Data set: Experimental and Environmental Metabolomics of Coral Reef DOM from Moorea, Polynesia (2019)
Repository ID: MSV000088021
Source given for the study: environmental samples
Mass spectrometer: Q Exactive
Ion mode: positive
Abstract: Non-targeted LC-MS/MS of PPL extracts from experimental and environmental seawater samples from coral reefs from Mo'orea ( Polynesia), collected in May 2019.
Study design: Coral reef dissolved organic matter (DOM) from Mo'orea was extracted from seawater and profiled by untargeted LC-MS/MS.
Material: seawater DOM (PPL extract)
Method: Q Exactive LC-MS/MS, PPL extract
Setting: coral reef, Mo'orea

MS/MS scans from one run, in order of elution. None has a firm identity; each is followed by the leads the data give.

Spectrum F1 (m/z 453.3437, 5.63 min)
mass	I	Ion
79.0544	3
89.0599	8
93.0700	2
96.0808	11	C6H10N+
97.0651	2
105.0701	3
107.0859	3
109.0649	4
113.1071	7	C6H13N2+
114.0915	100	C6H12NO+
115.0950	4
119.0858	2
123.0805	3
133.0858	4
159.0812	3
189.0908	2
203.1068	3
208.1812	3
209.1651	19	C12H21N2O+
226.1917	11	C12H24N3O+
227.1757	4	C12H23N2O2+
228.1595	16	C12H22NO3+
322.2487	7	C18H32N3O2+
339.2753	3
340.2609	3
341.2444	9	C18H33N2O4+
387.7971	2
390.1582	2
399.1825	3
418.1567	4
435.1622	3
435.3336	6	C24H43N4O3+ (loss of H2O)
436.1603	2
444.3388	33
444.8411	15
453.3427	15	precursor
Which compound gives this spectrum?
[M+H]+ of C24H44N4O4; best candidate, uncertain: O=C1CCCCCNC(=O)CCCCCNC(=O)CCCCCNC(=O)CCCCCN1. Confidence 0.54.
Ranked candidates for C24H44N4O4 [M+H]+: O=C1CCCCCNC(=O)CCCCCNC(=O)CCCCCNC(=O)CCCCCN1 0.54; other 0.46

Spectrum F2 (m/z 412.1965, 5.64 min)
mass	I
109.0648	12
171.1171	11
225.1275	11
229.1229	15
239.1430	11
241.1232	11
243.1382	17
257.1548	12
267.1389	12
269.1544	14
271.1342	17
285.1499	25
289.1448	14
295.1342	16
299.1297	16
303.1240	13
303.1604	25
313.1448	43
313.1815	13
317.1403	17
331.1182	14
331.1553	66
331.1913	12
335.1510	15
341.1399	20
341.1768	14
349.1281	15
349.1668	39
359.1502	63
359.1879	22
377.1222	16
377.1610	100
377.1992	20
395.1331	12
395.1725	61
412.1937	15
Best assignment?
Ion C20H30NO8+, likely [M+NH4]+ of C20H26O8; structure open.

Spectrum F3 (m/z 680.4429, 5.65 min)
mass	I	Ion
81.0701	6	C6H9+
85.0650	2
87.0442	18	C4H7O2+
89.0598	100	C4H9O2+
99.0442	1
99.0805	21	C6H11O+
103.0755	4
107.0703	2
113.0960	4	C7H13O+
117.0913	2
131.0705	5	C6H11O3+
133.0860	64	C6H13O3+
143.1067	4	C8H15O2+
151.0967	2
175.0974	3
177.1122	14	C8H17O4+
187.1333	2
195.1233	2
221.1381	2
231.1589	2
239.1491	2
283.1755	2
327.2022	2
371.2285	1
663.4160	6	C30H63O15+ (loss of NH3)
What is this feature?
Ion C30H66NO15+, likely [M+NH4]+ of C30H62O15; structure open. Class: Organooxygen compounds. Confidence 0.85.
Ranked candidates for C30H62O15 [M+NH4]+: CCOCCOCCOCCOCCOCCOCCOCCOCCOCCOCCOCCOCCOCCOCCO 0.43; OCCOCCOCCOCCOCCOCCOCCCCOCCOCCOCCOCCOCCOCCOCCO 0.17; other 0.40

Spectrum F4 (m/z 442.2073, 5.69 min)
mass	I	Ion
83.0494	20	C5H7O+
107.0857	20	C8H11+
109.0647	27	C7H9O+
119.0855	24	C9H11+
123.0804	24	C8H11O+
135.0803	19	C9H11O+
241.1234	19	C16H17O2+
255.1395	25
269.1166	19
269.1539	22	C18H21O2+
287.1287	22
297.1486	35	C19H21O3+
301.1435	28	C18H21O4+
315.1233	23	C18H19O5+
315.1596	44	C19H23O4+
319.1548	20	C18H23O5+
325.1429	24	C20H21O4+
329.1388	27	C19H21O5+
343.1183	24	C19H19O6+ (loss of C2H13NO3)
343.1543	67	C20H23O5+ (loss of CH9NO4)
343.1915	19
347.1495	31	C19H23O6+ (loss of C2H9NO3)
361.1267	35
361.1652	81	C20H25O6+ (loss of CH7NO3)
365.1602	37	C19H25O7+ (loss of C2H7NO2)
371.1461	39
371.1868	22
379.1364	28
379.1763	44	C20H27O7+ (loss of CH5NO2)
389.1201	22
389.1583	95
389.1992	30
407.1314	52
407.1740	100
407.2116	19
425.1856	54
What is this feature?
Ion C21H32NO9+, likely [M+NH4]+ of C21H28O9; structure open. Confidence 0.94.

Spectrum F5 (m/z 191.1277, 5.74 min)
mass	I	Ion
101.0598	100	C5H9O2+ (loss of C4H10O2)
109.0649	2
131.1068	2
145.1012	3
173.0598	15
Best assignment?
Ion C9H19O4+, likely [M+H]+ of C9H18O4; structure open. Confidence 0.87.
Ranked candidates for C9H18O4 [M+H]+: 1-(1-methoxypropan-2-yloxy)propan-2-yl acetate, COCC(C)OCC(C)OC(C)=O 0.11; other 0.89

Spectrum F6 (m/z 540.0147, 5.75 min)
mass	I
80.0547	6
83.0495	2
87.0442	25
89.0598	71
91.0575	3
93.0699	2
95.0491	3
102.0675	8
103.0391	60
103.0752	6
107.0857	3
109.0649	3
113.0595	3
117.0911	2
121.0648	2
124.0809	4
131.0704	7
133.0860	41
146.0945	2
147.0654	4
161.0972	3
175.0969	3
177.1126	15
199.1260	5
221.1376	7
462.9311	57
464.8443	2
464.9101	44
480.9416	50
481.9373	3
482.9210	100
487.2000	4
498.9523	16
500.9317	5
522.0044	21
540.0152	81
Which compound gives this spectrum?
Losses from the precursor: H2O to 522.0044, C3H9N to 480.9416. Low-mass fragments fit 133.0860 C6H13O3+, 131.0704 C6H11O3+, 103.0752 C5H11O2+, 103.0391 C4H7O3+, 89.0598 C4H9O2+, 87.0442 C4H7O2+. Often a marker: 133.0860 (polyethylene glycol unit), 89.0598 (polyethylene glycol unit); isomers are possible.

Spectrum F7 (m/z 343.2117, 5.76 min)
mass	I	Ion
83.0857	45	C6H11+
99.0804	12	C6H11O+
107.0856	26	C8H11+
109.1013	9	C8H13+
119.0855	10	C9H11+
121.1012	11	C9H13+
135.0805	14	C9H11O+
139.0753	10	C8H11O2+
147.0805	11	C10H11O+
149.0961	11	C10H13O+
159.1170	20	C12H15+
161.1324	8	C12H17+
163.1118	10	C11H15O+
165.0912	26	C10H13O2+
173.1325	9	C13H17+
175.1482	11	C13H19+
179.1068	15	C11H15O2+
187.1118	25	C13H15O+
191.1067	9
193.0861	10
203.1432	30
205.1224	100
215.1068	11
217.1591	10	C15H21O+
219.1376	9
221.1537	21	C14H21O2+
233.1174	72
243.1745	15	C17H23O+
249.1488	27	C15H21O3+ (loss of C3H10O3)
251.1279	51
261.1852	37	C17H25O2+ (loss of CH6O4)
267.1593	28	C15H23O4+ (loss of C3H8O2)
271.1695	16	C18H23O2+ (loss of H8O4)
289.1799	29	C18H25O3+ (loss of 3 H2O)
307.1906	43	C18H27O4+ (loss of 2 H2O)
325.2017	14	C18H29O5+ (loss of H2O)
What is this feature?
Ion formula probably C18H31O6+. Confidence 0.81.

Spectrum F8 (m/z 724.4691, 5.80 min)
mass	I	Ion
79.0546	2
81.0699	7	C6H9+
83.0857	1
85.0650	2
87.0441	20	C4H7O2+
89.0598	100	C4H9O2+
95.0493	1
99.0445	1
99.0804	20	C6H11O+
103.0754	4
107.0703	2
113.0961	3
131.0702	4
133.0860	65	C6H13O3+
141.0916	1
143.1069	9	C8H15O2+
145.1014	1
175.0966	3
177.1121	14	C8H17O4+
187.1334	4	C10H19O3+
195.1233	2
203.1066	1
217.1522	1
221.1411	1
239.0776	1
239.1490	3
283.1750	2
327.2017	1
493.0381	1
707.4401	2
What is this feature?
Ion C32H70NO16+, likely [M+NH4]+ of C32H66O16; structure open. Class: Organooxygen compounds. Confidence 0.80.

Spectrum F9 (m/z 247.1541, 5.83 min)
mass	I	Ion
81.0701	3
83.0856	1
85.0286	5	C4H5O2+
91.0391	3
93.0700	1
101.0598	2
105.0699	1
107.0856	5	C8H11+
108.0890	8
109.0651	1
109.1012	2
111.0441	1
113.0598	100	C6H9O2+
115.0754	1
123.1169	6	C9H15+
124.0870	24
124.1202	14
129.0550	1
131.0704	47	C6H11O3+
133.1013	1
134.1048	1
145.1014	1
152.1152	2
159.1170	2
170.1259	1
171.1017	4	C9H15O3+ (loss of C3H8O2)
173.1329	1
187.1118	12
189.1122	7	C9H17O4+ (loss of C3H6O)
201.0912	1
201.1264	1
229.1225	4
229.1440	2
Which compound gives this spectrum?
Ion C12H23O5+, likely [M+H]+ of C12H22O5; structure open. Confidence 0.80.

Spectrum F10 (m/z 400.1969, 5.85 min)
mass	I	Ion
99.0440	10	C5H7O2+
115.0754	20	C6H11O2+
135.0806	13	C9H11O+
137.0963	10	C9H13O+
165.0915	10	C10H13O2+
173.0965	12	C12H13O+
175.0752	12	C11H11O2+
191.1068	13	C12H15O2+
193.0861	9	C11H13O3+
215.1072	10	C14H15O2+
231.1384	11	C15H19O2+
233.1173	28	C14H17O3+
245.1169	9
259.1331	11	C16H19O3+
273.1488	19	C17H21O3+
283.1698	15
287.1282	9	C17H19O4+
289.1433	11	C17H21O4+
291.1594	11	C17H23O4+
301.1435	24	C18H21O4+ (loss of CH9NO4)
301.1802	19
305.1393	10	C17H21O5+ (loss of C2H9NO3)
307.1546	10	C17H23O5+ (loss of C2H7NO3)
311.1641	16
319.1544	37	C18H23O5+ (loss of CH7NO3)
319.1913	17
323.1495	9	C17H23O6+ (loss of C2H7NO2)
329.1384	15	C19H21O5+ (loss of H9NO3)
329.1754	23
337.1645	20	C18H25O6+ (loss of CH5NO2)
347.1483	34	C19H23O6+ (loss of 2 H2O + NH3)
347.1860	100
365.1221	10
365.1592	55	C19H25O7+ (loss of H2O + NH3)
365.1973	37
383.1723	23
Identity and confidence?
Ion C19H30NO8+, likely [M+NH4]+ of C19H26O8; structure open. Confidence 0.97.

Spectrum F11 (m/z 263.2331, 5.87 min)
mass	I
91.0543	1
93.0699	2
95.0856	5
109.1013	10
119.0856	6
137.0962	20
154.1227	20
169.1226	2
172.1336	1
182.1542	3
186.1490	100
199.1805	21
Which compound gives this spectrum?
Ranked ion formulas (unconfirmed): C13H31N2O3+ (82% of fragment height). If right, neutral C13H30N2O3, [M+H]+. Assuming C13H31N2O3+: fragments: 199.1805 C11H23N2O+, 186.1490 C10H20NO2+, 137.0962 C9H13O+, 119.0856 C9H11+, 109.1013 C8H13+, 95.0856 C7H11+.

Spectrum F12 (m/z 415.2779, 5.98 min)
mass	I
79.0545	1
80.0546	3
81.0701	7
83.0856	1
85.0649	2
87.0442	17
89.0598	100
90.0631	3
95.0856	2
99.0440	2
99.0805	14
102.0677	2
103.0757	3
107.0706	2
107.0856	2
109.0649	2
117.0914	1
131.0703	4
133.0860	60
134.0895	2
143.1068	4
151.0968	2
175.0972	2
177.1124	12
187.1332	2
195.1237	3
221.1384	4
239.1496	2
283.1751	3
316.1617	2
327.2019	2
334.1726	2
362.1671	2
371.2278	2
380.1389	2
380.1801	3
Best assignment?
Low-mass fragments fit 133.0860 C6H13O3+, 99.0805 C6H11O+, 89.0598 C4H9O2+, 87.0442 C4H7O2+, 81.0701 C6H9+. Often a marker: 133.0860 (polyethylene glycol unit), 89.0598 (polyethylene glycol unit); isomers are possible.

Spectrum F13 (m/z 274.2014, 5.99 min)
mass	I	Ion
81.0706	20	C6H9+
93.0707	17	C7H9+
95.0855	30	C7H11+
97.0657	18	C6H9O+
99.0449	19	C5H7O2+
105.0708	17	C8H9+
107.0858	47	C8H11+
109.0648	38	C7H9O+
109.1014	35	C8H13+
119.0853	27	C9H11+
121.1023	16
123.0805	52	C8H11O+
123.1170	64	C9H15+
127.0765	20
133.1023	20	C10H13+
137.0971	18	C9H13O+
139.0764	19	C8H11O2+
147.0815	18	C10H11O+
147.1171	30	C11H15+
151.1118	27
153.0909	32
161.0969	18	C11H13O+
163.1135	17
165.0911	100
165.1289	22
179.1082	23
183.1022	26
197.1163	32
200.1650	31	C11H22NO2+ (loss of C3H6O2)
211.1344	24
221.1183	34
221.1541	26	C14H21O2+ (loss of 2 H2O + NH3)
225.1144	24
239.1283	59
239.1644	52	C14H23O3+ (loss of H2O + NH3)
257.1386	31
What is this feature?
Ion formula probably C14H28NO4+. Confidence 0.89.

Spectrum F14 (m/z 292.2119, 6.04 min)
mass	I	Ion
81.0701	7	C6H9+
83.0493	13	C5H7O+
84.0527	4
93.0701	6	C7H9+
95.0856	6	C7H11+
97.0649	6	C6H9O+
99.0442	5	C5H7O2+
101.0598	31	C5H9O2+
102.0633	14
107.0856	26	C8H11+
109.0649	4	C7H9O+
109.1013	8	C8H13+
111.0441	44	C6H7O2+
112.0474	29
113.0598	77	C6H9O2+
123.0803	5	C8H11O+
123.1169	57	C9H15+
129.0546	28	C6H9O3+
130.0583	17
131.0705	15	C6H11O3+
133.1012	5	C10H13+
147.0650	17	C6H11O4+
148.0685	13
151.1118	9	C10H15O+
153.0915	5	C9H13O2+
169.1221	12
184.1049	6
199.1327	5	C11H19O3+ (loss of C3H11NO2)
201.1122	39
202.1157	100
246.1514	4
247.1535	9	C12H23O5+ (loss of C2H7N)
274.1123	5
274.1460	7
274.1738	44
275.1292	6
Best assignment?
Ion C14H30NO5+, likely [M+NH4]+ of C14H26O5; structure open. Confidence 0.92.

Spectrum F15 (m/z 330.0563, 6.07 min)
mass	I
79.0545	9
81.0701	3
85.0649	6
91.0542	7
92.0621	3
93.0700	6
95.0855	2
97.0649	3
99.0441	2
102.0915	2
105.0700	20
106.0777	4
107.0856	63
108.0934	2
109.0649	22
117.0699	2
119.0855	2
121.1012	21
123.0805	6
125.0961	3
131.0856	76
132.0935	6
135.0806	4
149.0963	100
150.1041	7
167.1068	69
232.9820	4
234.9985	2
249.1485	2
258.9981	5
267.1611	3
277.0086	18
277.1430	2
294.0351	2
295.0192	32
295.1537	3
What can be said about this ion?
Losses from the precursor: H2O + NH3 to 295.0192. Low-mass fragments fit 123.0805 C8H11O+, 121.1012 C9H13+, 109.0649 C7H9O+, 107.0856 C8H11+, 105.0700 C8H9+, 93.0700 C7H9+, 91.0542 C7H7+, 85.0649 C5H9O+, 79.0545 C6H7+. Ranked ion formulas (unconfirmed): C14H17ClNO4S+ (100% of fragment height).

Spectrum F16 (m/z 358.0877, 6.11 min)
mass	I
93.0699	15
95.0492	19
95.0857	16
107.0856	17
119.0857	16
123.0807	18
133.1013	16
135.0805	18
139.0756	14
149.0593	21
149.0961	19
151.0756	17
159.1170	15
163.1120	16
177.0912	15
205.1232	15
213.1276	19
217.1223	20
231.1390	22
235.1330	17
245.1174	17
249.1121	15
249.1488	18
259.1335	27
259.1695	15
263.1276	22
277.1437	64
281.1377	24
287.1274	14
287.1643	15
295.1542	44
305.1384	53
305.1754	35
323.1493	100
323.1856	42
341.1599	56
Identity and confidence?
Low-mass fragments fit 151.0756 C9H11O2+, 149.0961 C10H13O+, 139.0756 C8H11O2+, 135.0805 C9H11O+, 133.1013 C10H13+, 123.0807 C8H11O+, 119.0857 C9H11+, 107.0856 C8H11+, 95.0857 C7H11+, 95.0492 C6H7O+, 93.0699 C7H9+.
